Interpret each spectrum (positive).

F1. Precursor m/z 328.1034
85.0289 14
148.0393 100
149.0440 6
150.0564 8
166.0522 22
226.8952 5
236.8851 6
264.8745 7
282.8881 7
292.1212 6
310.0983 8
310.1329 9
Tentative composition C14H18NO8+. This spectrum alone may not be enough to confirm it. (p = 0.76). RT = 0.6 min.
Annotated peaks: 85.0289 C4H5O2+; 148.0393 C8H6NO2+

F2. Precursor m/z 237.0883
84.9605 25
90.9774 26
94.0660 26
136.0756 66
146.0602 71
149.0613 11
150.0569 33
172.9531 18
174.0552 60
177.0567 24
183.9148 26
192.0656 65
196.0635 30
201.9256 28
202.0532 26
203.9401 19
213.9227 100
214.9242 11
Ion formula C11H13N2O4+; adduct and structure open. A better scan would help confirm this. RT = 0.6 min

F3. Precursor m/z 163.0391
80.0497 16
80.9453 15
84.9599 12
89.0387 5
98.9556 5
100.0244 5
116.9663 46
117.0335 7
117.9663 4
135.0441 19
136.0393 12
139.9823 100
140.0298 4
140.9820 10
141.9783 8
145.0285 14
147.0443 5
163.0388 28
Tentative composition C9H7O3+. Much of the strong signal is not assigned to this ion. RT = 1.7 min

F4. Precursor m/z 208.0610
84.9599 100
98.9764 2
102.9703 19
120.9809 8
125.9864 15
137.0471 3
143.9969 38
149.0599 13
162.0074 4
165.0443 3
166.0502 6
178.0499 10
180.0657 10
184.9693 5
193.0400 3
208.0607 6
Tentative composition C10H10NO4+. May be an in-source fragment. Much of the strong signal is not assigned to this ion. RT = 2.0 min

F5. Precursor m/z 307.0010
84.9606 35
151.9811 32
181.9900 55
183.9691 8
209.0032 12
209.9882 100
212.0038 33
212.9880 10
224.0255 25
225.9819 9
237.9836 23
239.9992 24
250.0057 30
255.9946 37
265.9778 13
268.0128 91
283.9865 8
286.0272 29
Reads as iron adduct ion (FeC11H11N2O5+). A better scan would help confirm this. (p = 0.82). RT = 2.2 min

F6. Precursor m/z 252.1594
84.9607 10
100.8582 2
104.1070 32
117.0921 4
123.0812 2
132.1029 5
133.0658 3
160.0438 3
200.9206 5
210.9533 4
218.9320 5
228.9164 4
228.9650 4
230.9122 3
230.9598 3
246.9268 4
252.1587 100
Tentative composition C14H22NO3+. RT = 2.4 min

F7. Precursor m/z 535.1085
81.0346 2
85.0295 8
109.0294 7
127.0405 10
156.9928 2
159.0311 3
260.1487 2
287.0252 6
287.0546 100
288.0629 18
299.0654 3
Likely UNII-Y21Y84KXUM, O=C(O)CC(=O)OCC1OC(Oc2c(-c3ccc(O)cc3)oc3cc(O)cc(O)c3c2=O)C(O)C(O)C1O or a close isomer (C24H22O14, [M+H]+). Class: Flavonoids. (p = 0.73). RT = 2.9 min.
Ranked candidates for C24H22O14 [M+H]+: UNII-Y21Y84KXUM, O=C(O)CC(=O)OCC1OC(Oc2c(-c3ccc(O)cc3)oc3cc(O)cc(O)c3c2=O)C(O)C(O)C1O, p=73%; something else, p=27%
Annotated peaks: 109.0294 C6H5O2+; 287.0252 C7H11O12+; 287.0546 C15H11O6+; 288.0629 C15H12O6+•

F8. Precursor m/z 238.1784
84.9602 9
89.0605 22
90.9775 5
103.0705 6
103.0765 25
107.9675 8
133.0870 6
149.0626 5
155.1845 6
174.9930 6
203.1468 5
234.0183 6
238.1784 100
Ion formula C12H25NNaO2+; adduct and structure open. Another ion of the same compound would help confirm this. RT = 3.4 min

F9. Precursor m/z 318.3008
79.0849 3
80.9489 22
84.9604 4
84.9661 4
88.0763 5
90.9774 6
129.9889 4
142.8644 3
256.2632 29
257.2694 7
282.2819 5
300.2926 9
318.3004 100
Ion formula C18H40NO3+; adduct and structure open. RT = 4.4 min

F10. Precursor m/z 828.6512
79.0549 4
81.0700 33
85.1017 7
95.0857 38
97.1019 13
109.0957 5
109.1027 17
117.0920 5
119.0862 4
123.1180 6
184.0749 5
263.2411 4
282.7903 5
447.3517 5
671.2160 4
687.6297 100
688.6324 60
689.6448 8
Tentative composition C47H91NO8P+. A better scan would help confirm this. (p = 0.59). RT = 5.1 min.
Annotated peaks: 79.0549 C6H7+; 81.0700 C6H9+; 85.1017 C6H13+; 95.0857 C7H11+; 97.1019 C7H13+; 117.0920 C6H13O2+; 119.0862 C9H11+; 184.0749 C12H10NO+; 687.6297 C45H83O4+; 689.6448 C45H85O4+

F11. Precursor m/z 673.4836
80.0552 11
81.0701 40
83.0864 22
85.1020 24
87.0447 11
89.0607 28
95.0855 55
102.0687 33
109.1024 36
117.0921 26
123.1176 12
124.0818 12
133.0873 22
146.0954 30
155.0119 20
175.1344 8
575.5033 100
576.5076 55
A weak lead: PA 34:2, C37H69O8P, [M+H]+. (p = 0.69). RT = 5.1 min.
Annotated peaks: 81.0701 C6H9+; 83.0864 C6H11+; 85.1020 C6H13+; 87.0447 C4H7O2+; 95.0855 C7H11+; 123.1176 C9H15+; 575.5033 C37H67O4+ (loss of H3PO4)

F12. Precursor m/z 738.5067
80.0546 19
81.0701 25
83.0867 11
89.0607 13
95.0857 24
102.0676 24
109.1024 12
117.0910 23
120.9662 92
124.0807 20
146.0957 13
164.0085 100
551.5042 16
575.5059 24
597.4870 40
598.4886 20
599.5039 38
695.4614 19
Likely the lipid PE 34:2 (C39H74NO8P, [M+Na]+). (p = 0.74). RT = 5.2 min.
Annotated peaks: 81.0701 C6H9+; 95.0857 C7H11+; 117.0910 C6H13O2+; 146.0957 C10H12N+; 164.0085 C2H8NNaO4P+; 575.5059 C37H67O4+; 695.4614 C37H69NaO8P+ (loss of C2H5N)

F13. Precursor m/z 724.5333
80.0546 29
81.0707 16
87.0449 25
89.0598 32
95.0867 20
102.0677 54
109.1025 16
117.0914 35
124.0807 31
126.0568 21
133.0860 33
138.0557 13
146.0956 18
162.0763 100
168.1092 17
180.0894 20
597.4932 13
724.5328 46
No formula scored well. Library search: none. RT = 5.2 min

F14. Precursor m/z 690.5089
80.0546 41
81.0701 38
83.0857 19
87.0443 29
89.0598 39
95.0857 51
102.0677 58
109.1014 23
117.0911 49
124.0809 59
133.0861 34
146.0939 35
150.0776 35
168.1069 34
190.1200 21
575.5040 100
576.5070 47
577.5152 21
Tentative composition C37H73NO8P+. Class: Glycerophospholipids. (p = 0.82). RT = 5.3 min.
Annotated peaks: 81.0701 C6H9+; 83.0857 C6H11+; 87.0443 C4H7O2+; 95.0857 C7H11+; 109.1014 C8H13+; 117.0911 C6H13O2+

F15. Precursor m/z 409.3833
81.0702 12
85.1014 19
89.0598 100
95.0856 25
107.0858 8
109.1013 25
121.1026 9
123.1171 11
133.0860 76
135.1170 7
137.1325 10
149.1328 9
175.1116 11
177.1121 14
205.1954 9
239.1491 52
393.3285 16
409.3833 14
Ion formula C30H49+; adduct and structure open. A better scan would help confirm this. Much of the strong signal is not assigned to this ion. RT = 5.3 min

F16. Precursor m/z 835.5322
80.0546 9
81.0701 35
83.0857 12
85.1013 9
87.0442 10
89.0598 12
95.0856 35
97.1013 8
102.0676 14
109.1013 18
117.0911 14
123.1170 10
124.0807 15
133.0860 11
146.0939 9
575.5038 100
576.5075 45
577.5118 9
C43H80O13P+; most likely C43H79O13P as [M+H]+. No structure assigned. Class: Glycerophospholipids. (p = 0.74). RT = 5.5 min.
Annotated peaks: 81.0701 C6H9+; 83.0857 C6H11+; 85.1013 C6H13+; 87.0442 C4H7O2+; 89.0598 C4H9O2+; 95.0856 C7H11+; 97.1013 C7H13+; 109.1013 C8H13+; 117.0911 C6H13O2+; 123.1170 C9H15+; 133.0860 C6H13O3+; 575.5038 C37H67O4+

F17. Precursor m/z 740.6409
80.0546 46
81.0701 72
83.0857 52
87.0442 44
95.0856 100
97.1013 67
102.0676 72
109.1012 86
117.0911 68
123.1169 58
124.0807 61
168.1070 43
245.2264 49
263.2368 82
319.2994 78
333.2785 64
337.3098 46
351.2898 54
Tentative composition C44H86NO7+. (p = 0.63). RT = 5.8 min.
Annotated peaks: 81.0701 C6H9+; 83.0857 C6H11+; 87.0442 C4H7O2+; 95.0856 C7H11+; 97.1013 C7H13+; 109.1012 C8H13+; 117.0911 C6H13O2+; 123.1169 C9H15+; 245.2264 C18H29+; 263.2368 C18H31O+; 319.2994 C22H39O+; 333.2785 C22H37O2+; 337.3098 C22H41O2+; 351.2898 C22H39O3+

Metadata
Sample origin: Zea mays with Bacillus subtilis
Mass spectrometer: Q-Exactive
Preparation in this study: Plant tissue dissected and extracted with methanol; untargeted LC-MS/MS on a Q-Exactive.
Extract: methanol
Treatment: Bacillus subtilis inoculation
Material: corn plant tissue
Data set: Corn-Bacillus Interaction V
MassIVE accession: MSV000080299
